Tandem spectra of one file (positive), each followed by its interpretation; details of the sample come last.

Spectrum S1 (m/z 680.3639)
83.0493 6 C5H7O+
101.0597 13 C5H9O2+
111.0440 40 C6H7O2+
129.0545 24 C6H9O3+
133.1011 4
135.0805 2
147.0651 6 C6H11O4+
149.0233 44 C8H5O3+
151.1119 3
167.0339 12 C8H7O4+
179.1065 10 C11H15O2+
197.1170 7 C11H17O3+
215.1277 33 C11H19O4+
217.0858 16 C13H13O3+
235.0964 100 C13H15O4+
253.1069 8 C13H17O5+
283.1899 3
303.1587 11 C18H23O4+
321.1690 4
381.1555 3
431.2056 3
449.2164 47 C24H33O8+
517.2788 2
577.2628 7 C30H41O11+
663.3370 68 C35H51O12+
Assignment: Ion formula probably C35H54NO12+. Retention 426 s.

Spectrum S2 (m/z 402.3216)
79.0543 7 C6H7+
81.0700 18 C6H9+
91.0541 6 C7H7+
93.0698 11 C7H9+
95.0854 19 C7H11+
97.1011 7 C7H13+
107.0856 13 C8H11+
109.1011 12 C8H13+
119.0855 6 C9H11+
121.1012 22
123.1168 7 C9H15+
131.0853 11 C10H11+
133.1007 10 C10H13+
135.1168 9 C10H15+
139.1118 8 C9H15O+
147.1167 11 C11H15+
149.0960 6 C10H13O+
153.0909 14 C9H13O2+
159.1170 6 C12H15+
167.1068 17 C10H15O2+
229.1952 11
247.2055 12
257.1908 8
265.2156 9
275.2004 56
293.2113 100
293.2463 13 C19H33O2+
339.2530 36 C20H35O4+
Assignment: C22H44NO5+; most likely C22H40O5 as [M+NH4]+. No structure assigned. Retention 420 s.

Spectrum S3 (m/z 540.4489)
83.0857 6 C6H11+
85.1012 21 C6H13+
87.0440 3
89.0597 100
97.1012 5 C7H13+
111.1161 3
117.0909 5 C6H13O2+
133.0857 42
177.1121 13
285.2787 5 C18H37O2+
288.1858 3
311.2946 2
327.2005 6 C14H31O8+
422.0011 2
523.4214 17 C28H59O8+
Assignment: Tentatively CCCCCCCCCCCCCCOCCOCCOCCOCCOCCOCCOCCO or a related isomer (C28H58O8, [M+NH4]+). Class: Organooxygen compounds. Retention 435 s.
Possible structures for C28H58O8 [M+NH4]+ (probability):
- 52% CCCCCCCCCCCCCCOCCOCCOCCOCCOCCOCCOCCO
- 48% none of these

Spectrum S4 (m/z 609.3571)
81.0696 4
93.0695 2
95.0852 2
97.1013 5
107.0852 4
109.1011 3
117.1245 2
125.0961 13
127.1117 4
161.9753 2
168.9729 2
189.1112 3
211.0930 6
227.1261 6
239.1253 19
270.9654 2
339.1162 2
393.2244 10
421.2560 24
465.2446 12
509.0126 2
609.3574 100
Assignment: Fragments with one fitting formula: 127.1117 C8H15O+, 109.1011 C8H13+, 107.0852 C8H11+, 97.1013 C7H13+, 95.0852 C7H11+, 93.0695 C7H9+, 81.0696 C6H9+. No formula scored well. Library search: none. Retention 431 s.

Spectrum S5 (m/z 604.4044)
79.0544 5 C6H7+
81.0702 5 C6H9+
83.0856 16 C6H11+
93.0697 6 C7H9+
97.1011 57 C7H13+
107.0854 23 C8H11+
109.1012 12 C8H13+
125.0961 100
127.1117 21 C8H15O+
135.0803 21
143.1072 6 C8H15O2+
153.0911 25 C9H13O2+
171.1012 18 C9H15O3+
171.1382 7 C10H19O2+
189.1120 48 C9H17O4+
201.1491 4 C11H21O3+
217.1433 38 C11H21O4+
227.1277 86 C12H19O4+
273.1695 7 C14H25O5+
353.2310 5 C20H33O5+
371.1991 4
371.2429 49 C20H35O6+
397.2228 11
399.2743 66 C22H39O6+
425.2549 3
443.2635 44 C23H39O8+
541.3385 5 C29H49O9+
569.3660 32 C31H53O9+
Assignment: C31H58NO10+; most likely C31H54O10 as [M+NH4]+. No structure assigned. Retention 431 s.

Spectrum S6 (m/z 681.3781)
79.0540 2 C6H7+
81.0699 2 C6H9+
83.0854 3 C6H11+
85.1009 1 C6H13+
91.0543 1 C7H7+
93.0700 1 C7H9+
95.0850 1 C7H11+
97.1012 8 C7H13+
107.0853 4 C8H11+
109.1009 2 C8H13+
125.0960 12
135.0804 3
153.0909 2 C9H13O2+
181.9062 1
189.1120 4 C9H17O4+
211.0931 3 C9H16NaO4+
217.1446 1
227.1277 6 C12H19O4+
239.1253 21 C11H20NaO4+
256.2920 1
261.7076 1
300.7646 1
314.7625 1
465.2455 19 C23H38NaO8+
493.2772 18
564.6999 2
681.3795 100 C34H58NaO12+ (precursor)
Assignment: Ion formula probably C34H58NaO12+. This ion alone may not settle the call. Retention 410 s.

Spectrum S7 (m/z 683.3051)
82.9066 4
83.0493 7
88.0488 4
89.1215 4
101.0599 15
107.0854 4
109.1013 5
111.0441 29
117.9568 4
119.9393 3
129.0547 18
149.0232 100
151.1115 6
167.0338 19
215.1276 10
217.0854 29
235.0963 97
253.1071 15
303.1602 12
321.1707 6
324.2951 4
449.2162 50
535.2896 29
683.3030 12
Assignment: Tentative formulas, best first: C37H47O12+, score 0.68; C30H52O15P+, score 0.10. Top candidate: [M+H]+ of C37H46O12. If C37H47O12+: main product ions: 535.2896 C29H43O9+, 449.2162 C24H33O8+, 321.1707 C18H25O5+, 303.1602 C18H23O4+, 253.1071 C13H17O5+, 235.0963 C13H15O4+, 217.0854 C13H13O3+, 215.1276 C11H19O4+, 167.0338 C8H7O4+, 151.1115 C10H15O+, 149.0232 C8H5O3+, 129.0547 C6H9O3+, 111.0441 C6H7O2+, 109.1013 C8H13+, 101.0599 C5H9O2+, 83.0493 C5H7O+. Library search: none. Retention 429 s.

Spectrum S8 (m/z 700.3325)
83.0493 12 C5H7O+
87.0804 2
101.0597 34 C5H9O2+
105.0910 2
111.0440 81 C6H7O2+
129.0546 68 C6H9O3+
133.0285 2
133.1014 3
147.0650 26 C6H11O4+
149.0233 100 C8H5O3+
151.1120 4 C10H15O+
167.0340 2
179.1064 11 C11H15O2+
189.0909 3
197.1170 15 C11H17O3+
199.0751 8 C13H11O2+
215.1278 78 C11H19O4+
217.0862 7 C13H13O3+
235.0964 23 C13H15O4+
283.1903 19 C16H27O4+
301.2008 79 C16H29O5+
303.1584 2
449.2170 20 C24H33O8+
535.2898 34 C29H43O9+
683.3060 25 C37H47O12+
Assignment: C37H50NO12+; most likely C37H46O12 as [M+NH4]+. No structure assigned. Retention 416 s.
Possible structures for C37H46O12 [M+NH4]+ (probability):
- 16% CC1(C)COC(=O)CCCCC(=O)OCC(C)(C)COC(=O)c2ccccc2C(=O)OCC(C)(C)COC(=O)c2ccccc2C(=O)OC1 (in silico)
- 84% none of these

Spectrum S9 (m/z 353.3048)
79.0543 15 C6H7+
81.0700 78 C6H9+
83.0856 29 C6H11+
91.0543 10 C7H7+
93.0699 24 C7H9+
95.0855 100 C7H11+
97.0648 10 C6H9O+
97.1012 21 C7H13+
99.0800 8 C6H11O+
105.0698 11 C8H9+
107.0854 23 C8H11+
109.1013 54 C8H13+
119.0854 14 C9H11+
121.1010 42
123.1170 22 C9H15+
131.0856 8 C10H11+
133.1015 10 C10H13+
135.1166 29 C10H15+
137.1323 10 C10H17+
145.1009 8 C11H13+
149.1323 18 C11H17+
159.1163 8 C12H15+
271.2430 10 C20H31+
289.2525 40 C20H33O+
307.1908 12
307.2273 8
307.2627 100 C20H35O2+
353.3063 12 C22H41O3+ (precursor)
Assignment: A weak lead: FA 20:2;O ethyl ester, C22H40O3, [M+H]+. Retention 419 s.

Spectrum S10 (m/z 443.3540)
81.0701 10 C6H9+
83.0855 3 C6H11+
95.0854 10 C7H11+
97.1010 4 C7H13+
107.0856 8 C8H11+
109.1008 6 C8H13+
119.0854 4 C9H11+
121.1014 5
133.1010 9 C10H13+
135.1169 5 C10H15+
145.1011 6 C11H13+
147.1165 6 C11H15+
149.1325 3 C11H17+
159.1169 7 C12H15+
161.1323 5 C12H17+
173.0962 6 C12H13O+
183.1171 6 C14H15+
185.1318 5 C14H17+
197.1337 3
201.1277 5 C14H17O+
225.1643 4 C17H21+
267.1724 4
285.1848 7 C19H25O2+
343.3016 6
365.3195 4 C27H41+
407.3307 19 C29H43O+
425.3433 11
443.3520 100 C29H47O3+ (precursor)
Assignment: Ion formula probably C29H47O3+. A better scan would help confirm this. Retention 423 s.

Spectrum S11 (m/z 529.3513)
81.0698 11 C6H9+
95.0855 18 C7H11+
105.0702 8 C8H9+
107.0853 15 C8H11+
119.0854 23 C9H11+
121.1011 13
133.1010 18 C10H13+
135.1165 19 C10H15+
147.1171 22 C11H15+
159.1170 21 C12H15+
161.1324 10 C12H17+
163.1113 14 C11H15O+
173.1318 9 C13H17+
185.1326 12 C14H17+
187.1118 41 C13H15O+
187.1479 10 C14H19+
189.1272 13 C13H17O+
189.1637 84 C14H21+
191.1797 13 C14H23+
201.1638 8 C15H21+
203.1793 22 C15H23+
205.1220 14 C13H17O2+
219.1376 30 C14H19O2+
391.3006 15 C28H39O+
451.3199 53
469.3315 31 C30H45O4+
511.3403 56 C30H48NaO5+
529.3517 100 C30H50NaO6+ (precursor)
Assignment: Ion formula probably C30H50NaO6+. A better scan would help confirm this. Retention 413 s.

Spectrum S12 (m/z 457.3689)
81.0699 49 C6H9+
85.1014 36 C6H13+
95.0853 57 C7H11+
97.1011 46 C7H13+
105.0697 31 C8H9+
107.0853 65 C8H11+
109.1011 44 C8H13+
121.0645 42 C8H9O+
131.0857 31 C10H11+
145.1012 61 C11H13+
147.1169 33 C11H15+
159.0805 67 C11H11O+
159.1167 45 C12H15+
173.0963 51 C12H13O+
175.1120 39 C12H15O+
191.1066 30 C12H15O2+
199.1480 39 C15H19+
201.1277 43 C14H17O+
215.1432 59 C15H19O+
253.1953 50 C19H25+
257.1527 38 C17H21O2+
261.1479 56 C16H21O3+
271.2051 50 C19H27O+
275.1640 83 C17H23O3+
299.2024 100
313.2517 42 C22H33O+
317.2108 55 C20H29O3+
439.3607 83
Assignment: Ion formula C30H49O3+; adduct and structure open. Retention 424 s.

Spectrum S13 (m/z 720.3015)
149.0233 100 C8H5O3+
167.0338 39 C8H7O4+
199.0752 5 C13H11O2+
217.0859 32 C13H13O3+
235.0964 32 C13H15O4+
253.1069 41 C13H17O5+
303.1589 12 C18H23O4+
321.1695 48 C18H25O5+
339.1804 2
469.1857 13 C26H29O8+
555.2586 29 C31H39O9+
703.2755 13 C39H43O12+
Assignment: Ion formula probably C39H46NO12+. Retention 434 s.

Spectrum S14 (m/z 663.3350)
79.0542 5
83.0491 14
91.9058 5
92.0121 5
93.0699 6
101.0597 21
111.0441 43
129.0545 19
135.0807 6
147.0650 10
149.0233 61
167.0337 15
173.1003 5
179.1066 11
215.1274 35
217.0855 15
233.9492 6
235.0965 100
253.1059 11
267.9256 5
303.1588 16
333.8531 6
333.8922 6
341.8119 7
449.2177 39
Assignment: Fragments with one fitting formula: 129.0545 C6H9O3+, 111.0441 C6H7O2+, 101.0597 C5H9O2+, 93.0699 C7H9+, 83.0491 C5H7O+. Tentative formulas, best first: C35H51O12+, score 0.16. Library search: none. Retention 427 s.

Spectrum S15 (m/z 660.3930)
81.0701 3
83.0494 11 C5H7O+
83.0856 3
89.0595 3
93.0698 2
95.0857 2
97.1012 4
101.0597 17 C5H9O2+
107.0851 3
109.1008 3
111.0440 56 C6H7O2+
125.0967 9
129.0546 42 C6H9O3+
133.1015 4
137.0966 3
147.0648 11 C6H11O4+
151.1114 4 C10H15O+
161.0973 2
179.1066 10 C11H15O2+
189.1126 2
197.1172 16 C11H17O3+
215.1278 100 C11H19O4+
227.1275 4
283.1903 8 C16H27O4+
429.2478 24 C22H37O8+
557.2949 5 C28H45O11+
643.3685 73 C33H55O12+
Assignment: C33H58NO12+; most likely C33H54O12 as [M+NH4]+. No structure assigned. Retention 410 s.
Possible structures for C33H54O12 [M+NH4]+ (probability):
- 50% CC1(C)COC(=O)CCCCC(=O)OCC(C)(C)COC(=O)CCCCC(=O)OCC(C)(C)COC(=O)CCCCC(=O)OC1
- 4% O=C1CCCCC(=O)OCCCCCOC(=O)CCCCC(=O)OCCCCCOC(=O)CCCCC(=O)OCCCCCO1 (in silico)
- 46% none of these

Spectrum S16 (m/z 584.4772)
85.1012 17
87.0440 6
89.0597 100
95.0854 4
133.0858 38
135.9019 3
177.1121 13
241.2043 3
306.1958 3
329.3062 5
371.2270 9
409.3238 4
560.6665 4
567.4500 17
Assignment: Losses from the precursor: NH3 to 567.4500. Fragments with one fitting formula: 133.0858 C6H13O3+, 89.0597 C4H9O2+, 87.0440 C4H7O2+, 85.1012 C6H13+. Often a marker: 133.0858 (polyethylene glycol unit), 89.0597 (polyethylene glycol unit); isomers are possible. No formula scored well. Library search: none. Retention 434 s.

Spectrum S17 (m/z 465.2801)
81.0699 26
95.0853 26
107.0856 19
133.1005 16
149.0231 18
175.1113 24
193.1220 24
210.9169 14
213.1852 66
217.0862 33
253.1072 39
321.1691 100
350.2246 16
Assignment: Fragments with one fitting formula: 133.1005 C10H13+, 107.0856 C8H11+, 95.0853 C7H11+, 81.0699 C6H9+. Tentative formulas, best first: C21H41N2O9+, score 0.45. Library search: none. Retention 423 s.

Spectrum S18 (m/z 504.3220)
97.1011 2
125.0963 3
263.0468 23 C13H12O4P+
319.1096 47 C17H20O4P+
375.1718 100 C21H28O4P+
431.2340 32 C25H36O4P+
487.2955 23 C29H44O4P+
Assignment: [M+NH4]+ of C29H43O4P; best candidate, uncertain: CC(C)(C)c1cc2c(c(C(C)(C)C)c1)OP(=O)(O)Oc1c(cc(C(C)(C)C)cc1C(C)(C)C)C2. Retention 413 s.
Possible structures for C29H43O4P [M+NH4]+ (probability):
- 63% CC(C)(C)c1cc2c(c(C(C)(C)C)c1)OP(=O)(O)Oc1c(cc(C(C)(C)C)cc1C(C)(C)C)C2
- 37% none of these

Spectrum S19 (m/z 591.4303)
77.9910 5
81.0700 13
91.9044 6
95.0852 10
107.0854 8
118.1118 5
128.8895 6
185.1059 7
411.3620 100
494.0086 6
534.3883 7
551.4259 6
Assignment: Ion formula probably C31H60NO9+. The selected precursor is its M+1 isotope peak. Retention 430 s.

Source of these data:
Organism listed for the study: Homo sapiens
Acquired on: Q Exactive
Extract: ethanol
Setting: house
Material: surface swab
Title: Homechem LCMS data
Tags: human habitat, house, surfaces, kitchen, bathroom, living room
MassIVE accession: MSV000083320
